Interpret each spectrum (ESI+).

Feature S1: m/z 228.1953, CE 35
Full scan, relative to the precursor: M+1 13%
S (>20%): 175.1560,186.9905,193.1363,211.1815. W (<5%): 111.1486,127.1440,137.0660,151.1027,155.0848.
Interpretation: Tentative composition C13H26NO2+. This scan alone may not settle the call. Much of the strong signal is not assigned to this ion. Retention 35.4 min.

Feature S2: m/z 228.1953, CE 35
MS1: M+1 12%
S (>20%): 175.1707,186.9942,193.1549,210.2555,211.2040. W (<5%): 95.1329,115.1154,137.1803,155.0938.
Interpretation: Tentative composition C13H26NO2+. This scan alone may not settle the call. Retention 35.4 min.

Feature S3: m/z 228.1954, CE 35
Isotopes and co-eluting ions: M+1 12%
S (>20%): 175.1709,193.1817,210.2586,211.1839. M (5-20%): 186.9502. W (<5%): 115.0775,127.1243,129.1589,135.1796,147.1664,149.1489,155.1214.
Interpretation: Tentative composition C13H26NO2+. Confidence 0.71. Retention 35.5 min.
Peaks: 175.1709 C10H23O2+ (C3H3N lost)

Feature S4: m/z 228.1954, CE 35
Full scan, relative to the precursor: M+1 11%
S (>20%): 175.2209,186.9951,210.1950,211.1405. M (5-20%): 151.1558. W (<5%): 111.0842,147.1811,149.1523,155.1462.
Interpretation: Tentative composition C13H26NO2+. This scan alone may not settle the call. Much of the strong signal is not assigned to this ion. Retention 35.5 min.

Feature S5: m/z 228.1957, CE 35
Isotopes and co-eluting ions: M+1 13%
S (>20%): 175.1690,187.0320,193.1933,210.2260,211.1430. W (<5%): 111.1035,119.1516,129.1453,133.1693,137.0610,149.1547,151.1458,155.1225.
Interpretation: Tentative composition C13H26NO2+. This scan alone may not settle the call. Much of the strong signal is not assigned to this ion. Retention 35.6 min.

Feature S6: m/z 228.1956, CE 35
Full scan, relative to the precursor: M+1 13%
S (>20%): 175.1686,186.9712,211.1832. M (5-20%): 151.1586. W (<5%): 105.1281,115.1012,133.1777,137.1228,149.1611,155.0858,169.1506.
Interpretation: Tentative composition C13H26NO2+. Much of the strong signal is not assigned to this ion. Retention 35.6 min.

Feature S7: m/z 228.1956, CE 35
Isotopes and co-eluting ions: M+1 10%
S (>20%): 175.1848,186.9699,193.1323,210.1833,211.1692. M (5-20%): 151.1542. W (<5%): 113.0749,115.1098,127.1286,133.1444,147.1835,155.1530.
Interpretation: The ion is C13H26NO2+. This scan alone may not settle the call. Much of the strong signal is not assigned to this ion. Retention 35.7 min.

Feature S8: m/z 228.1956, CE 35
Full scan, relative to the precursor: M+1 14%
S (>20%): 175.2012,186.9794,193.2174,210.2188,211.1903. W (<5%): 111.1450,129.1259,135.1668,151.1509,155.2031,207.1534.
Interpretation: Tentative composition C13H26NO2+. This scan alone may not settle the call. Much of the strong signal is not assigned to this ion. Retention 35.7 min.

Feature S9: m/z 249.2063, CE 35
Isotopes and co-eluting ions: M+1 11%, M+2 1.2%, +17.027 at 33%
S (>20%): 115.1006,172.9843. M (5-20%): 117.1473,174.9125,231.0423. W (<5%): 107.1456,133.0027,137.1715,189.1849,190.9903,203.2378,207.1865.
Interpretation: Reads as inorganic or metal-containing ion. This scan alone may not settle the call. Confidence 0.78. Retention 38.5 min.

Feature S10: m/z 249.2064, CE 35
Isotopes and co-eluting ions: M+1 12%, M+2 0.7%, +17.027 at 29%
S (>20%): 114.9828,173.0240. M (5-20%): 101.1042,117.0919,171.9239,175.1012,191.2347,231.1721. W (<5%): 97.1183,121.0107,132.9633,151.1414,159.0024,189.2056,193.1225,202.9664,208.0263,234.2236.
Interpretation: Reads as inorganic or metal-containing ion. This scan alone may not settle the call. Confidence 0.78. Retention 38.5 min.

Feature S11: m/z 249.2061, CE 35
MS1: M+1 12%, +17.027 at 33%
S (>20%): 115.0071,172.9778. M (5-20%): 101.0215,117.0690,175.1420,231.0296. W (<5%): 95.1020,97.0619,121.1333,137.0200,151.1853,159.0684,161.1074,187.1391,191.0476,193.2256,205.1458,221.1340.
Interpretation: Reads as inorganic or metal-containing ion. This scan alone may not settle the call. Confidence 0.78. Retention 38.5 min.

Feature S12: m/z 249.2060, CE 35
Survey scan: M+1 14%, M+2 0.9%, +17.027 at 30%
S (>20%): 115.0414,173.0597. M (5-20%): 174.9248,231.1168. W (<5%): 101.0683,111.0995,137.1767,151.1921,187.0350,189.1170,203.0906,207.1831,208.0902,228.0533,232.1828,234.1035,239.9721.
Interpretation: Reads as inorganic or metal-containing ion. This scan alone may not settle the call. Confidence 0.78. Retention 38.6 min.

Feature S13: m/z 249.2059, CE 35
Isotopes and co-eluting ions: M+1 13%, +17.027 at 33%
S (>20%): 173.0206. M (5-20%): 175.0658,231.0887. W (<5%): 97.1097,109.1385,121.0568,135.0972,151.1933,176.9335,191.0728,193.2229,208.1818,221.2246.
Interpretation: Reads as inorganic or metal-containing ion. This scan alone may not settle the call. Confidence 0.78. Retention 38.7 min.

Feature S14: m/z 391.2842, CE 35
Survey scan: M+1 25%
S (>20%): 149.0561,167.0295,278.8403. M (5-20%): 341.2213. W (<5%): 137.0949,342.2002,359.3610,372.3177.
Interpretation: Tentative composition C24H39O4+. Much of the strong signal is not assigned to this ion. Retention 38.8 min.

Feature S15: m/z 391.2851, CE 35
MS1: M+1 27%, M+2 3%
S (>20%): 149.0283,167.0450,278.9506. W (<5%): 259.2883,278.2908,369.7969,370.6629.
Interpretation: Tentative composition C24H39O4+. Much of the strong signal is not assigned to this ion. Retention 43.7 min.

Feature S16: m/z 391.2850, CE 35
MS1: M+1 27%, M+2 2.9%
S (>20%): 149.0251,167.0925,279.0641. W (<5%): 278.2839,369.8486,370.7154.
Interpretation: Tentative composition C24H39O4+. Much of the strong signal is not assigned to this ion. Retention 44.2 min.

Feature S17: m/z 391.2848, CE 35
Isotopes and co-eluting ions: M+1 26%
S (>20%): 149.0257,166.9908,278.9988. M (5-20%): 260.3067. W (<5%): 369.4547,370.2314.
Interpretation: Tentative composition C24H39O4+. Much of the strong signal is not assigned to this ion. Retention 45.2 min.

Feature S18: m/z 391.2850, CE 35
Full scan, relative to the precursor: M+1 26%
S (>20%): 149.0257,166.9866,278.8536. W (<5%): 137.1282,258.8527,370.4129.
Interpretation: Tentative composition C24H39O4+. Much of the strong signal is not assigned to this ion. Retention 45.2 min.

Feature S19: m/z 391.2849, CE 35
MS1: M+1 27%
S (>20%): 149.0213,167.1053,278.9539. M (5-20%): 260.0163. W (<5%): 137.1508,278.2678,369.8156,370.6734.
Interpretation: Tentative composition C24H39O4+. Much of the strong signal is not assigned to this ion. Retention 45.3 min.

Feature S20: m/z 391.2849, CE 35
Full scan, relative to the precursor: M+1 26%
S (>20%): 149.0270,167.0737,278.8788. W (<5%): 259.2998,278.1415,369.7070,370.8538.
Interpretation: Tentative composition C24H39O4+. Much of the strong signal is not assigned to this ion. Retention 45.4 min.

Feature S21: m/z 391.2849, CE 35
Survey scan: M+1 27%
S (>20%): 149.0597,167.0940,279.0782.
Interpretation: Tentative composition C24H39O4+. Confidence 0.51. Retention 46.0 min.
Peaks: 149.0597 C9H9O2+

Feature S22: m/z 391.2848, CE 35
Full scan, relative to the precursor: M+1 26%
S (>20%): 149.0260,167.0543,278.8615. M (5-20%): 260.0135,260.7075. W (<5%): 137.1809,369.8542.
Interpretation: Tentative composition C24H39O4+. Much of the strong signal is not assigned to this ion. Retention 47.1 min.

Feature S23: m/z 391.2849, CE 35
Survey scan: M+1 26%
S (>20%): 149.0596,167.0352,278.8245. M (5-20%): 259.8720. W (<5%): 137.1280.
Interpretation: Tentative composition C24H39O4+. Confidence 0.68. Retention 49.0 min.
Peaks: 149.0596 C9H9O2+ | 167.0352 C8H7O4+

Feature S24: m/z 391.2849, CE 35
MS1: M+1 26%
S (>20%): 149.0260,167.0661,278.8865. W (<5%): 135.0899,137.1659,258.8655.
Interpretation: Tentative composition C24H39O4+. Much of the strong signal is not assigned to this ion. Retention 49.5 min.

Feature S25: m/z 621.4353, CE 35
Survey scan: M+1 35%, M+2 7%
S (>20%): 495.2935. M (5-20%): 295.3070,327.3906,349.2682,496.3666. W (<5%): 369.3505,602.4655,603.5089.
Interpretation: Tentative composition C36H61O8+. Confidence 0.58. Retention 56.2 min.
Peaks: 495.2935 C27H43O8+

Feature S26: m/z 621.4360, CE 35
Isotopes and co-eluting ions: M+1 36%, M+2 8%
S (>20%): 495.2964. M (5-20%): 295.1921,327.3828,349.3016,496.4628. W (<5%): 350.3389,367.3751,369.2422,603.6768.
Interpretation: Tentative composition C36H61O8+. Confidence 0.58. Retention 56.3 min.
Peaks: 295.1921 C17H27O4+ | 495.2964 C27H43O8+

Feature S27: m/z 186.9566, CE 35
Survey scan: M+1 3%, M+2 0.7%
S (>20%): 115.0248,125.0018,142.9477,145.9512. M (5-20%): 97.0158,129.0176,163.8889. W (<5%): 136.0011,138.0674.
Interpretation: Reads as inorganic or metal-containing ion. Confidence 0.80. Retention 56.9 min.

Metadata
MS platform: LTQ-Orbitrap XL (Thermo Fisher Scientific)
Run details: a blank or control run
Project: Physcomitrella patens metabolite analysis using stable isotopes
